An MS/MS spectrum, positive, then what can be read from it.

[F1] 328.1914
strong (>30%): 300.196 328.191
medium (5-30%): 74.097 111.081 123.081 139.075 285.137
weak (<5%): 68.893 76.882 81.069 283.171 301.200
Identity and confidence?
The ion is C20H26NO3+. This scan alone may not settle the call. Retention time: 264 s.
Peak formulas, by exact mass: m/z 328.191 C20H26NO3+ precursor; m/z 300.196 C19H26NO2+; m/z 285.137 C17H19NO3+•; m/z 283.171 C19H23O2+; m/z 139.075 C8H11O2+; m/z 111.081 C7H11O+; m/z 81.069 C6H9+; m/z 74.097 C4H12N+

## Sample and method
Sample origin: Homo sapiens
Acquired on: Q Exactive
Material: tooth crown (enamel and dentin)
Method: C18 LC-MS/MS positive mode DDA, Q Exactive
Treatment: peroxymonosulfate bleaching
Project: phase 3 300 human teeth samples
Keywords: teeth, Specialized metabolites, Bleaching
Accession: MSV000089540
